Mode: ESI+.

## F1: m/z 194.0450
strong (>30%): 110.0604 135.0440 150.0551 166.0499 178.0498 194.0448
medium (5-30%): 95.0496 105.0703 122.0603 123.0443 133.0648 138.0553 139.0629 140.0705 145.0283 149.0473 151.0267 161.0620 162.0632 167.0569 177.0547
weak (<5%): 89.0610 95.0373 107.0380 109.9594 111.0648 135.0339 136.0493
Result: The ion is C9H8NO4+. Estimated probability 1.00. RT = 3.0 min.
Peak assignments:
  m/z 95.0496 C6H7O+ (C3HNO3 lost)
  m/z 110.0604 C6H8NO+ (C3O3 lost)
  m/z 122.0603 C7H8NO+ (C2O3 lost)
  m/z 123.0443 C7H7O2+ (C2HNO2 lost)
  m/z 135.0440 C8H7O2+ (CHNO2 lost)
  m/z 138.0553 C7H8NO2+ (C2O2 lost)
  m/z 149.0473 C8H7NO2+•
  m/z 150.0551 C8H8NO2+ (CO2 lost)
  m/z 166.0499 C8H8NO3+ (CO lost)
  m/z 194.0448 C9H8NO4+ (precursor)

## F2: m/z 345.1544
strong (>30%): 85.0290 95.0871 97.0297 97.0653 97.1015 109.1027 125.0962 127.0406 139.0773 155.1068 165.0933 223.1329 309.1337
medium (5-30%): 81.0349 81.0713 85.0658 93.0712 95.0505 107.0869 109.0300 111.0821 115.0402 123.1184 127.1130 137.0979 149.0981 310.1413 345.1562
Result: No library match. Formula: undetermined. Losses from the precursor: 2 H2O to 309.1337. Fragments with one fitting formula: 155.1068 C9H15O2+, 125.0962 C8H13O+, 97.1015 C7H13+, 97.0653 C6H9O+, 85.0290 C4H5O2+. RT = 3.0 min

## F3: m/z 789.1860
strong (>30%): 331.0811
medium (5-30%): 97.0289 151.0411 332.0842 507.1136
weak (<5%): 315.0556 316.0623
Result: Ion C36H37O20+, likely [M+H]+ of C36H36O20; structure open. Estimated probability 0.76. RT = 2.9 min.
Peak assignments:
  m/z 97.0289 C5H5O2+
  m/z 331.0811 C17H15O7+
  m/z 507.1136 C23H23O13+

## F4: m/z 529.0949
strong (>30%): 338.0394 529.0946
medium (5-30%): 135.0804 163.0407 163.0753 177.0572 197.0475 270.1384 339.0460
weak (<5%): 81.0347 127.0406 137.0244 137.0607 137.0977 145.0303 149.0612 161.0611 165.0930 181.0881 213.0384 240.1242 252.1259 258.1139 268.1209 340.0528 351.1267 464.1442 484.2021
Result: Ion C23H22NaO13+, likely [M+Na]+ of C23H22O13; structure open. A better scan would help confirm this. Estimated probability 0.92. RT = 3.1 min.
Peak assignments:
  m/z 81.0347 C5H5O+
  m/z 135.0804 C9H11O+
  m/z 137.0244 C7H5O3+
  m/z 137.0607 C8H9O2+
  m/z 161.0611 C10H9O2+
  m/z 163.0753 C10H11O2+
  m/z 213.0384 C7H10NaO6+
  m/z 338.0394 C16H11NaO7+•
  m/z 529.0946 C23H22NaO13+ (precursor)

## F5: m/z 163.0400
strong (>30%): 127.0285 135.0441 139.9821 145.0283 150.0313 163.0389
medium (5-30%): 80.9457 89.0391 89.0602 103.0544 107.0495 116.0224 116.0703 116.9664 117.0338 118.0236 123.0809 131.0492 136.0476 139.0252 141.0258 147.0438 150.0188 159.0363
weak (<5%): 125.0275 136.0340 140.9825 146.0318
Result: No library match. Formula: undetermined. Losses from the precursor: CH2O2 to 117.0338, C2H2O3 to 89.0391. Fragments with one fitting formula: 116.0703 C5H10NO2+, 107.0495 C7H7O+, 103.0544 C8H7+, 89.0602 C4H9O2+, 89.0391 C7H5+. Commonly read as 89.0602 (polyethylene glycol unit), though other structures fit. RT = 2.6 min

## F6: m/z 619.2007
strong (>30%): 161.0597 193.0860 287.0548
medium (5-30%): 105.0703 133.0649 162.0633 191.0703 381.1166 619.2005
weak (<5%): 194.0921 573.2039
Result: Ion C28H36NaO14+, likely [M+Na]+ of C28H36O14; structure open. This ion alone may not settle the call. Estimated probability 0.87. RT = 3.0 min.
Peak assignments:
  m/z 105.0703 C8H9+
  m/z 133.0649 C9H9O+
  m/z 161.0597 C10H9O2+
  m/z 191.0703 C11H11O3+
  m/z 193.0860 C11H13O3+
  m/z 287.0548 C15H11O6+
  m/z 381.1166 C16H22NaO9+
  m/z 619.2005 C28H36NaO14+ (precursor)

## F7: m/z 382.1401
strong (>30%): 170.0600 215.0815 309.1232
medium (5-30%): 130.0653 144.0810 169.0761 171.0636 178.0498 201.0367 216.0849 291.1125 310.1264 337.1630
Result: Ion C20H20N3O5+, likely [M+H]+ of C20H19N3O5; structure open. Estimated probability 0.75. RT = 2.9 min.
Peak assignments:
  m/z 130.0653 C9H8N+
  m/z 144.0810 C10H10N+
  m/z 169.0761 C11H9N2+
  m/z 170.0600 C11H8NO+
  m/z 178.0498 C9H8NO3+
  m/z 215.0815 C12H11N2O2+ (C8H9NO3 lost)
  m/z 309.1232 C18H17N2O3+ (C2H3NO2 lost)

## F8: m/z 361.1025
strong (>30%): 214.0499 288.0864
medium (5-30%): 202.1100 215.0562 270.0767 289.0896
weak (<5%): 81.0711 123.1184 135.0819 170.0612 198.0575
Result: Ion formula probably C17H17N2O7+. Estimated probability 0.81. RT = 3.1 min.
Peak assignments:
  m/z 214.0499 C12H8NO3+ (C5H9NO4 lost)
  m/z 270.0767 C15H12NO4+ (C2H5NO3 lost)
  m/z 288.0864 C15H14NO5+ (C2H3NO2 lost)

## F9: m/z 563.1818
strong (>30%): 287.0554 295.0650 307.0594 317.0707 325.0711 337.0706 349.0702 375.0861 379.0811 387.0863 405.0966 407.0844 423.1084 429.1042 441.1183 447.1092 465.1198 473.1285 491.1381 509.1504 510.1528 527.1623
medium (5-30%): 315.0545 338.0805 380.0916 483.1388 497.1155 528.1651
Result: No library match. Formula: undetermined. Losses from the precursor: 2 H2O to 527.1623, 3 H2O to 509.1504. RT = 2.9 min

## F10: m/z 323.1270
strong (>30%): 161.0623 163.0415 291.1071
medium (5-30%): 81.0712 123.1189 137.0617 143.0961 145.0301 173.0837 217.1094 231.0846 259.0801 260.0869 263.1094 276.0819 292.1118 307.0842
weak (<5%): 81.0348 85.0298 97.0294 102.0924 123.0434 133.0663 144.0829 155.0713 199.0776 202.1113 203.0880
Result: Ion formula probably C20H19O4+. A better scan would help confirm this. Much of the strong signal is not assigned to this ion. RT = 3.1 min

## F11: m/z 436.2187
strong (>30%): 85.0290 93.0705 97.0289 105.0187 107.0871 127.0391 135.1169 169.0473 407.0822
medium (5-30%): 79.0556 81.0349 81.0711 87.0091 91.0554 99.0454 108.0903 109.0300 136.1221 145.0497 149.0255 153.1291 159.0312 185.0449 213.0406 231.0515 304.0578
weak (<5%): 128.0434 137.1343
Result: The ion is C19H34NO10+. Estimated probability 1.00. RT = 2.8 min.
Peak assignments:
  m/z 81.0711 C6H9+
  m/z 85.0290 C4H5O2+
  m/z 91.0554 C7H7+
  m/z 93.0705 C7H9+
  m/z 97.0289 C5H5O2+
  m/z 105.0187 C3H5O4+
  m/z 127.0391 C6H7O3+
  m/z 135.1169 C10H15+
  m/z 145.0497 C6H9O4+
  m/z 159.0312 C9H5NO2+•
  m/z 185.0449 C8H9O5+
  m/z 213.0406 C9H9O6+
  m/z 231.0515 C9H11O7+

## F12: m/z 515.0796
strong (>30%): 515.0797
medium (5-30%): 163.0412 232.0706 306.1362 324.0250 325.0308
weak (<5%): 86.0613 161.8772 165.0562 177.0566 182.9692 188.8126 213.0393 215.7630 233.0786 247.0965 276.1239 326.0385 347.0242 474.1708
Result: Ion C22H20NaO13+, likely [M+Na]+ of C22H20O13; structure open. This ion alone may not settle the call. Estimated probability 0.75. RT = 2.7 min.
Peak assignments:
  m/z 213.0393 C9H9O6+
  m/z 232.0706 C11H13NaO4+•
  m/z 233.0786 C11H14NaO4+
  m/z 247.0965 C14H15O4+
  m/z 324.0250 C15H9NaO7+•
  m/z 515.0797 C22H20NaO13+ (precursor)

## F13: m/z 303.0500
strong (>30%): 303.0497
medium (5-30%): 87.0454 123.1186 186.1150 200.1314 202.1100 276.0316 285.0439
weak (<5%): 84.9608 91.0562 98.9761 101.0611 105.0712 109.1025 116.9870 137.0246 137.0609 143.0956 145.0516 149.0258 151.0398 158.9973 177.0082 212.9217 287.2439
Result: The ion is C15H11O7+. A better scan would help confirm this. RT = 2.8 min

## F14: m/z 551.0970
strong (>30%): 303.0498
medium (5-30%): 85.0290 109.0288 127.0391 163.0390 304.0530
weak (<5%): 81.0341 87.0082 97.0289 159.0287 496.1316
Result: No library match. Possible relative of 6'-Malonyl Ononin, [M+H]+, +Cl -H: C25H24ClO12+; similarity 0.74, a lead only. Formula: undetermined. Fragments with one fitting formula: 127.0391 C6H7O3+, 109.0288 C6H5O2+, 85.0290 C4H5O2+. RT = 2.7 min

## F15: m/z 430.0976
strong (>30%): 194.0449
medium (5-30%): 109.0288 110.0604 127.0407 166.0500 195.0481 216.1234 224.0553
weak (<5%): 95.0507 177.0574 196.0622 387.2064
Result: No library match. Formula: undetermined. Fragments with one fitting formula: 110.0604 C6H8NO+, 109.0288 C6H5O2+. RT = 2.7 min

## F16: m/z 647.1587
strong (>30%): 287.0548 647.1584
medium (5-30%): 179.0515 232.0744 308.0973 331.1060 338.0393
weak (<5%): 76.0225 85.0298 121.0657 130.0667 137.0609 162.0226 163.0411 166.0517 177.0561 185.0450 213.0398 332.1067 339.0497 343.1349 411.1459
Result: Ion C28H32NaO16+, likely [M+Na]+ of C28H32O16; structure open. Estimated probability 0.87. RT = 2.7 min.
Peak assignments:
  m/z 177.0561 C10H9O3+
  m/z 185.0450 C8H9O5+
  m/z 213.0398 C9H9O6+
  m/z 232.0744 C13H12O4+•
  m/z 287.0548 C15H11O6+
  m/z 411.1459 C23H23O7+
  m/z 647.1584 C28H32NaO16+ (precursor)

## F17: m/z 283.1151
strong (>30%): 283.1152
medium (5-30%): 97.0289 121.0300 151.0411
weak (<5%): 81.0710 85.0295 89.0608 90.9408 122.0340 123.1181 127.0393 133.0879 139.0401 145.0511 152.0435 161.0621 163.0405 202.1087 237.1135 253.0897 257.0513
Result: Ion formula probably C12H20NaO6+. RT = 2.6 min

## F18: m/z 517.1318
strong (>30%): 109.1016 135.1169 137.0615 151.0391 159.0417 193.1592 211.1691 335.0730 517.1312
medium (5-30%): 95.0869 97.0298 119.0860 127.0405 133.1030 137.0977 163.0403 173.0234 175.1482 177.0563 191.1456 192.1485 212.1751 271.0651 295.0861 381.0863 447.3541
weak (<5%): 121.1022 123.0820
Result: Ion formula probably C23H26NaO12+. Estimated probability 0.88. RT = 3.0 min.
Peak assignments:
  m/z 109.1016 C8H13+
  m/z 119.0860 C9H11+
  m/z 121.1022 C9H13+
  m/z 135.1169 C10H15+
  m/z 151.0391 C8H7O3+
  m/z 159.0417 C8H8NaO2+
  m/z 163.0403 C9H7O3+
  m/z 175.1482 C13H19+
  m/z 193.1592 C13H21O+
  m/z 517.1312 C23H26NaO12+ (precursor)

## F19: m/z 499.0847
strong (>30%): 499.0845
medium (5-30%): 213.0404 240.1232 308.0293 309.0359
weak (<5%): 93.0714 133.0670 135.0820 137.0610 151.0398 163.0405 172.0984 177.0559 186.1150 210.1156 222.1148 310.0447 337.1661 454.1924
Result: Ion C22H20NaO12+, likely [M+Na]+ of C22H20O12; structure open. RT = 3.0 min

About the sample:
Sample origin: Zea mays
Instrument: Q-Exactive
Method: Q-Exactive LC-MS/MS
Health: healthy
Dataset: 3D-Maize I
Keywords: Maize, Metabolomics, LC-MS/MS
